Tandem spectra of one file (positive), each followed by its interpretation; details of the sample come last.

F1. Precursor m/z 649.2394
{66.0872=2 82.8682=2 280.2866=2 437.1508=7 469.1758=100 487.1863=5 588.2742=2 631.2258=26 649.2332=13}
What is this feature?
Precursor loses C6H12O6 to 469.1758. Candidate ion formulas, none certain: C26H41N4O13S+ (score 0.09, explains 84%); C32H38N2NaO11+ (score 0.08, explains 84%). RT 256 s.

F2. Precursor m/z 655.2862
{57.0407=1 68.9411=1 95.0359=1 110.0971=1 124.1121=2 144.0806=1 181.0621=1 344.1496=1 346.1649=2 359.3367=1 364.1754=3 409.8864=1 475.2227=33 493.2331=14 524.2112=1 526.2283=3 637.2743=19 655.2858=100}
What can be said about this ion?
Best ion formula, uncertain: C34H43N2O11+. This ion alone may not settle the call. RT 256 s.
Peak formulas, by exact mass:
655.2858: C34H43N2O11+ (precursor)
637.2743: C34H41N2O10+ (loss of H2O)
526.2283: C25H36NO11+
524.2112: C25H34NO11+
493.2331: C28H33N2O6+
475.2227: C28H31N2O5+
364.1754: C19H26NO6+
346.1649: C19H24NO5+
144.0806: C10H10N+
124.1121: C8H14N+

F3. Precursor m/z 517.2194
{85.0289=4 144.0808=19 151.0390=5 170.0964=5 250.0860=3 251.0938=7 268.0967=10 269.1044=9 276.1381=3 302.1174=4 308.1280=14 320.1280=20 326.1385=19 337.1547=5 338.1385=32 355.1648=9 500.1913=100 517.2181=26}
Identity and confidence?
Likely Strictosidinic acid, C=CC1C(OC2OC(CO)C(O)C(O)C2O)OC=C(C(=O)O)C1CC1NCCc2c1[nH]c1ccccc21 or a close isomer (C26H32N2O9, [M+H]+). Class: Prenol lipids. RT 257 s.
Peak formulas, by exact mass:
517.2181: C26H33N2O9+ (precursor)
500.1913: C26H30NO9+ (loss of NH3)
355.1648: C20H23N2O4+
338.1385: C20H20NO4+
337.1547: C20H21N2O3+
326.1385: C19H20NO4+
320.1280: C20H18NO3+
308.1280: C19H18NO3+
268.0967: C16H14NO3+
170.0964: C12H12N+
151.0390: C8H7O3+
144.0808: C10H10N+
85.0289: C4H5O2+
Possible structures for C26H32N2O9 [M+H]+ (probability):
Strictosidinic acid, C=CC1C(OC2OC(CO)C(O)C(O)C2O)OC=C(C(=O)O)C1CC1NCCc2c1[nH]c1ccccc21 (86%)
something else (14%)

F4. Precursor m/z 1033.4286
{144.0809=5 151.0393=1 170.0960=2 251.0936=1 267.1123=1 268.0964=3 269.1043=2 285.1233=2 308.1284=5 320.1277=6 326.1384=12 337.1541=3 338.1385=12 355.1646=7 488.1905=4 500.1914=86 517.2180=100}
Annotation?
Likely Strictosidinic acid, C=CC1C(OC2OC(CO)C(O)C(O)C2O)OC=C(C(=O)O)C1CC1NCCc2c1[nH]c1ccccc21 or a close isomer (C26H32N2O9, [2M+H]+). This ion alone may not settle the call. RT 257 s.
Peak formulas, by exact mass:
355.1646: C20H23N2O4+
338.1385: C20H20NO4+
326.1384: C19H20NO4+
320.1277: C20H18NO3+
308.1284: C19H18NO3+
144.0809: C10H10N+

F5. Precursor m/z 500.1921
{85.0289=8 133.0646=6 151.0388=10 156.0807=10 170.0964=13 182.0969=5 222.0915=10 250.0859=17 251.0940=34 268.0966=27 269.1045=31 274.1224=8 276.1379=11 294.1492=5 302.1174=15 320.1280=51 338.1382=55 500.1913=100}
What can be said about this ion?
Best ion formula, uncertain: C26H30NO9+. RT 258 s.
Peak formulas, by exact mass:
500.1913: C26H30NO9+ (precursor)
338.1382: C20H20NO4+
320.1280: C20H18NO3+
302.1174: C20H16NO2+
294.1492: C19H20NO2+
276.1379: C19H18NO+
274.1224: C19H16NO+
269.1045: C16H15NO3+•
268.0966: C16H14NO3+
251.0940: C16H13NO2+•
250.0859: C16H12NO2+
222.0915: C15H12NO+
182.0969: C13H12N+
170.0964: C12H12N+
156.0807: C11H10N+
151.0388: C8H7O3+
133.0646: C9H9O+
85.0289: C4H5O2+

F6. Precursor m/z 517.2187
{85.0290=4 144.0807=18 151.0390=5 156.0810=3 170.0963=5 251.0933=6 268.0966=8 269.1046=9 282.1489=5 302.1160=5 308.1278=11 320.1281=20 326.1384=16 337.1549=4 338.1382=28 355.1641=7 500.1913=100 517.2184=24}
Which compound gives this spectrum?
Likely Strictosidinic acid, C=CC1C(OC2OC(CO)C(O)C(O)C2O)OC=C(C(=O)O)C1CC1NCCc2c1[nH]c1ccccc21 or a close isomer (C26H32N2O9, [M+H]+). Class: Prenol lipids. RT 258 s.
Peak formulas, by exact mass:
517.2184: C26H33N2O9+ (precursor)
500.1913: C26H30NO9+ (loss of NH3)
355.1641: C20H23N2O4+
338.1382: C20H20NO4+
337.1549: C20H21N2O3+
326.1384: C19H20NO4+
320.1281: C20H18NO3+
308.1278: C19H18NO3+
282.1489: C18H20NO2+
268.0966: C16H14NO3+
170.0963: C12H12N+
151.0390: C8H7O3+
144.0807: C10H10N+
Possible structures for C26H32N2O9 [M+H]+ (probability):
Strictosidinic acid, C=CC1C(OC2OC(CO)C(O)C(O)C2O)OC=C(C(=O)O)C1CC1NCCc2c1[nH]c1ccccc21 (86%)
something else (14%)

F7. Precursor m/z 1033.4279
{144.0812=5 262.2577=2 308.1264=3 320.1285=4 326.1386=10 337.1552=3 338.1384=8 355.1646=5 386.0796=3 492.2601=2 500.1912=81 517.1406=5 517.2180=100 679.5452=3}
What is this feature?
Likely Strictosidinic acid, C=CC1C(OC2OC(CO)C(O)C(O)C2O)OC=C(C(=O)O)C1CC1NCCc2c1[nH]c1ccccc21 or a close isomer (C26H32N2O9, [2M+H]+). This ion alone may not settle the call. RT 259 s.
Peak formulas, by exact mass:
355.1646: C20H23N2O4+
338.1384: C20H20NO4+
326.1386: C19H20NO4+
320.1285: C20H18NO3+
144.0812: C10H10N+

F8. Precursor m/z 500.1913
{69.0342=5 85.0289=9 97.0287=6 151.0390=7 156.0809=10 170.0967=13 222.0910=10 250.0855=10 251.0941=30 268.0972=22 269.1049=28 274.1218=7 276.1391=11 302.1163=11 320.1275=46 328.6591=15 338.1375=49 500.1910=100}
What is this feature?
Best ion formula, uncertain: C26H30NO9+. RT 259 s.
Peak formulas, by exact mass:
500.1910: C26H30NO9+ (precursor)
338.1375: C20H20NO4+
320.1275: C20H18NO3+
302.1163: C20H16NO2+
276.1391: C19H18NO+
274.1218: C19H16NO+
269.1049: C16H15NO3+•
268.0972: C16H14NO3+
251.0941: C16H13NO2+•
250.0855: C16H12NO2+
222.0910: C15H12NO+
170.0967: C12H12N+
156.0809: C11H10N+
151.0390: C8H7O3+
97.0287: C5H5O2+
85.0289: C4H5O2+
69.0342: C4H5O+

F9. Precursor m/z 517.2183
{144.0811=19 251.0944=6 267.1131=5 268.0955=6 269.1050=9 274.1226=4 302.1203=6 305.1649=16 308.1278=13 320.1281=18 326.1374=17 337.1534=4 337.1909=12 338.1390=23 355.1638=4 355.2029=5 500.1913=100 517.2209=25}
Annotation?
Likely Strictosidinic acid, C=CC1C(OC2OC(CO)C(O)C(O)C2O)OC=C(C(=O)O)C1CC1NCCc2c1[nH]c1ccccc21 or a close isomer (C26H32N2O9, [M+H]+). RT 259 s.
Peak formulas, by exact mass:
517.2209: C26H33N2O9+ (precursor)
500.1913: C26H30NO9+ (loss of NH3)
355.2029: C21H27N2O3+
355.1638: C20H23N2O4+
338.1390: C20H20NO4+
337.1909: C21H25N2O2+
337.1534: C20H21N2O3+
326.1374: C19H20NO4+
320.1281: C20H18NO3+
308.1278: C19H18NO3+
305.1649: C20H21N2O+
274.1226: C19H16NO+
267.1131: C16H15N2O2+
144.0811: C10H10N+
Possible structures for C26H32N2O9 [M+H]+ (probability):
Strictosidinic acid, C=CC1C(OC2OC(CO)C(O)C(O)C2O)OC=C(C(=O)O)C1CC1NCCc2c1[nH]c1ccccc21 (84%)
something else (16%)

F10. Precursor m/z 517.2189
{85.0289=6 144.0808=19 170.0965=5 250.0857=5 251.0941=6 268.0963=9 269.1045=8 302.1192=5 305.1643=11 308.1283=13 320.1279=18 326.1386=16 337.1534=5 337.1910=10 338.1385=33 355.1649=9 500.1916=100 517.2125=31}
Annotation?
Likely Strictosidinic acid, C=CC1C(OC2OC(CO)C(O)C(O)C2O)OC=C(C(=O)O)C1CC1NCCc2c1[nH]c1ccccc21 or a close isomer (C26H32N2O9, [M+H]+). RT 261 s.
Peak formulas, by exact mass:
517.2125: C26H33N2O9+ (precursor)
500.1916: C26H30NO9+ (loss of NH3)
355.1649: C20H23N2O4+
338.1385: C20H20NO4+
337.1910: C21H25N2O2+
337.1534: C20H21N2O3+
326.1386: C19H20NO4+
320.1279: C20H18NO3+
308.1283: C19H18NO3+
305.1643: C20H21N2O+
268.0963: C16H14NO3+
250.0857: C16H12NO2+
170.0965: C12H12N+
144.0808: C10H10N+
85.0289: C4H5O2+
Possible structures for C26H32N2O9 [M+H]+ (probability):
Strictosidinic acid, C=CC1C(OC2OC(CO)C(O)C(O)C2O)OC=C(C(=O)O)C1CC1NCCc2c1[nH]c1ccccc21 (85%)
something else (15%)

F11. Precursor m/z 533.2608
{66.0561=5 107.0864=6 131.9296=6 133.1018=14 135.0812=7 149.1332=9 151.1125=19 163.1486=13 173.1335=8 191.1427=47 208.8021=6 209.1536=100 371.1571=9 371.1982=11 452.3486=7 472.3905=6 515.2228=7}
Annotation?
Likely formula C25H40O12 ([M+H]+, ion C25H41O12+). RT 261 s.
Peak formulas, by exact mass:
371.1571: C14H27O11+
209.1536: C13H21O2+
191.1427: C13H19O+
173.1335: C13H17+
163.1486: C12H19+
151.1125: C10H15O+
149.1332: C11H17+
135.0812: C9H11O+
133.1018: C10H13+
107.0864: C8H11+

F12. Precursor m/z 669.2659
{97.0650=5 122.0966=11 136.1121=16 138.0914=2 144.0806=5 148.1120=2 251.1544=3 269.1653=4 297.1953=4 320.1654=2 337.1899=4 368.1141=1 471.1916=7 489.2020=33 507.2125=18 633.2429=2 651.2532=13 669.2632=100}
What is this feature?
Precursor loses C6H10O5 to 507.2125, C6H12O6 to 489.2020. Small ions: 144.0806 C10H10N+, 136.1121 C9H14N+, 122.0966 C8H12N+, 97.0650 C6H9O+. Candidate ion formulas, none certain: C34H41N2O12+ (score 0.33, explains 100%). RT 261 s.

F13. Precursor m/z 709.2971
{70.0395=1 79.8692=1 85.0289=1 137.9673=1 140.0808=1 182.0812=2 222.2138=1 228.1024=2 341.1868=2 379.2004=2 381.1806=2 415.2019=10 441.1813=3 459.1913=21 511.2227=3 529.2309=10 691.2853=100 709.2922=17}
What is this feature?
Precursor loses H2O to 691.2853. Candidate ion formulas, none certain: C37H45N2O12+ (score 0.39, explains 88%). RT 262 s.

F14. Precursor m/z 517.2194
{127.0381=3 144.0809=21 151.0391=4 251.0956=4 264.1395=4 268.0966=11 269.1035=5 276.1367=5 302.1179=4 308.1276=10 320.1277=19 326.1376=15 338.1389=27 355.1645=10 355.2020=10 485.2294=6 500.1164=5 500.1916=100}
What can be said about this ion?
Likely Strictosidinic acid, C=CC1C(OC2OC(CO)C(O)C(O)C2O)OC=C(C(=O)O)C1CC1NCCc2c1[nH]c1ccccc21 or a close isomer (C26H32N2O9, [M+H]+). RT 262 s.
Peak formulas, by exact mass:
500.1916: C26H30NO9+ (loss of NH3)
355.2020: C21H27N2O3+
355.1645: C20H23N2O4+
338.1389: C20H20NO4+
326.1376: C19H20NO4+
320.1277: C20H18NO3+
308.1276: C19H18NO3+
269.1035: C13H17O6+
268.0966: C16H14NO3+
144.0809: C10H10N+
Possible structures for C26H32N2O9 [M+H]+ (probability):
Strictosidinic acid, C=CC1C(OC2OC(CO)C(O)C(O)C2O)OC=C(C(=O)O)C1CC1NCCc2c1[nH]c1ccccc21 (84%)
something else (16%)

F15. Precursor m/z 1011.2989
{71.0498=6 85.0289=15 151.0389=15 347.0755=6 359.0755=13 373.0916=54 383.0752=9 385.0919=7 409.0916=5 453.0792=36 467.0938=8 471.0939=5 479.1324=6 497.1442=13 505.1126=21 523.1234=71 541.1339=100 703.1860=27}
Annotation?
Small ions: 85.0289 C4H5O2+, 71.0498 C4H7O+. RT 264 s.

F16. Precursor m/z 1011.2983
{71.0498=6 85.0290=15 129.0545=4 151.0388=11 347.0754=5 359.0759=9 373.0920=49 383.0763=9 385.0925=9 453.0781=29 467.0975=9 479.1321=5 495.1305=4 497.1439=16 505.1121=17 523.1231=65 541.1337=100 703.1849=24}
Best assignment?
Small ions: 85.0290 C4H5O2+, 71.0498 C4H7O+. RT 265 s.

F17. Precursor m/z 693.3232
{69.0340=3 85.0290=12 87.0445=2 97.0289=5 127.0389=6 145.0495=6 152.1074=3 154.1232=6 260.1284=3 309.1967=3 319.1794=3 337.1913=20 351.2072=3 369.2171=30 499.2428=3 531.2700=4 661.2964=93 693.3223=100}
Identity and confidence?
Precursor loses CH4O to 661.2964, C12H20O10 to 369.2171. Small ions: 154.1232 C9H16NO+, 97.0289 C5H5O2+, 85.0290 C4H5O2+. Candidate ion formulas, none certain: C34H49N2O13+ (score 0.10, explains 98%). RT 265 s.

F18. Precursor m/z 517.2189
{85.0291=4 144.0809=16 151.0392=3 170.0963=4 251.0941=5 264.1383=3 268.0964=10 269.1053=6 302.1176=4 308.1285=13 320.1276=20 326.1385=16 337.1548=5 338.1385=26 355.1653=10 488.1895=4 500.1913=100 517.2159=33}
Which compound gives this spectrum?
Likely Strictosidinic acid, C=CC1C(OC2OC(CO)C(O)C(O)C2O)OC=C(C(=O)O)C1CC1NCCc2c1[nH]c1ccccc21 or a close isomer (C26H32N2O9, [M+H]+). Class: Prenol lipids. RT 266 s.
Peak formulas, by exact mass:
517.2159: C26H33N2O9+ (precursor)
500.1913: C26H30NO9+ (loss of NH3)
355.1653: C20H23N2O4+
338.1385: C20H20NO4+
337.1548: C20H21N2O3+
326.1385: C19H20NO4+
320.1276: C20H18NO3+
308.1285: C19H18NO3+
268.0964: C16H14NO3+
144.0809: C10H10N+
Possible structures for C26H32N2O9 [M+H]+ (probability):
Strictosidinic acid, C=CC1C(OC2OC(CO)C(O)C(O)C2O)OC=C(C(=O)O)C1CC1NCCc2c1[nH]c1ccccc21 (86%)
something else (14%)

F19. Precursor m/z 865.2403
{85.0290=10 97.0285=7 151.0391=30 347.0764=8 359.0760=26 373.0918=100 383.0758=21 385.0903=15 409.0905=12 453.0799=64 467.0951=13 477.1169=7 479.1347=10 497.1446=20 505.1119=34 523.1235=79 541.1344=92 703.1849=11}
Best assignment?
Precursor loses C12H20O10 to 541.1344. Small ions: 97.0285 C5H5O2+, 85.0290 C4H5O2+. RT 268 s.

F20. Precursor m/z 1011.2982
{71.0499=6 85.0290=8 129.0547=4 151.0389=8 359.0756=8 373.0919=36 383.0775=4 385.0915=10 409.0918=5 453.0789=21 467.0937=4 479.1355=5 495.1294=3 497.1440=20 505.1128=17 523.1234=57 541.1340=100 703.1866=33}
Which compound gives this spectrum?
Small ions: 85.0290 C4H5O2+, 71.0499 C4H7O+. RT 268 s.

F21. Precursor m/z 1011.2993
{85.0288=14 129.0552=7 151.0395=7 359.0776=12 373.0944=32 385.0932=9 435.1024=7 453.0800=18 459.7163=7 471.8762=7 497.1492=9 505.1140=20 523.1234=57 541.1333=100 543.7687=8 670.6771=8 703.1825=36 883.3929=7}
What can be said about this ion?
Small ions: 129.0552 C6H9O3+, 85.0288 C4H5O2+. RT 269 s.

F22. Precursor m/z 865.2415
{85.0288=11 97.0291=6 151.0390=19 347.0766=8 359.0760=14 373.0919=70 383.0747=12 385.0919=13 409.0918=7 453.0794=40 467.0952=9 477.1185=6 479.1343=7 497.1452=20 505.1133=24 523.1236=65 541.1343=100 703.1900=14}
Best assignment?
Best ion formula, uncertain: C48H42NaO14+. This ion alone may not settle the call. RT 271 s.
Peak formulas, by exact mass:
497.1452: C26H25O10+
479.1343: C26H23O9+
467.0952: C22H20NaO10+
453.0794: C21H18NaO10+
385.0919: C20H17O8+
373.0919: C19H17O8+
359.0760: C18H15O8+
347.0766: C17H15O8+
151.0390: C8H7O3+
97.0291: C5H5O2+
85.0288: C4H5O2+

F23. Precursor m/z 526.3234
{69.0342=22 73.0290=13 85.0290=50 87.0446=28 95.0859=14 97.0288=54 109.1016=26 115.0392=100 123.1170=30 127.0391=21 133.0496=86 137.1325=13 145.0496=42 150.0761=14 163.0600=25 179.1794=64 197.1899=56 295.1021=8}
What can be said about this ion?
[M+NH4]+ of C24H44O11; a weak lead is CC(O)CCC1C(C)CC(OC2OC(COC3OCC(O)(CO)C3O)C(O)C(O)C2O)CC1(C)C or something close to it. RT 271 s.
Peak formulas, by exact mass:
295.1021: C11H19O9+
197.1899: C13H25O+
179.1794: C13H23+
163.0600: C6H11O5+
150.0761: C5H12NO4+
145.0496: C6H9O4+
137.1325: C10H17+
133.0496: C5H9O4+
127.0391: C6H7O3+
123.1170: C9H15+
115.0392: C5H7O3+
109.1016: C8H13+
97.0288: C5H5O2+
95.0859: C7H11+
87.0446: C4H7O2+
85.0290: C4H5O2+
73.0290: C3H5O2+
69.0342: C4H5O+

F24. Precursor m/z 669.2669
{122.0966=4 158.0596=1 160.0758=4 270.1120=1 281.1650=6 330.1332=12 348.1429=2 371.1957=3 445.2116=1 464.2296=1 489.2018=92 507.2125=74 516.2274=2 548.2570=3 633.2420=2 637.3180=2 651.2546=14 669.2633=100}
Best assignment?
Precursor loses H2O to 651.2546, C6H10O5 to 507.2125, C6H12O6 to 489.2018. Candidate ion formulas, none certain: C34H41N2O12+ (score 0.21, explains 93%). RT 272 s.

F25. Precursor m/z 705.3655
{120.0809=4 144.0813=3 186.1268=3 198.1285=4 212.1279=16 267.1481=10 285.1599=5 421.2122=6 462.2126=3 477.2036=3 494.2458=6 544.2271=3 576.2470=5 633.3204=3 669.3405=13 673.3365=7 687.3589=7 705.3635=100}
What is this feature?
Small ions: 144.0813 C10H10N+, 120.0809 C8H10N+. Often a marker: 120.0809 (phenylalanine immonium); isomers are possible. RT 273 s.

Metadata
Organism or sample type: Catharanthus
Mass spectrometer: Orbitrap Fusion
Setting: botanical garden, adult live plants
Material: leaf
Project: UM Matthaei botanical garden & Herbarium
Keywords: Plant peptides
MassIVE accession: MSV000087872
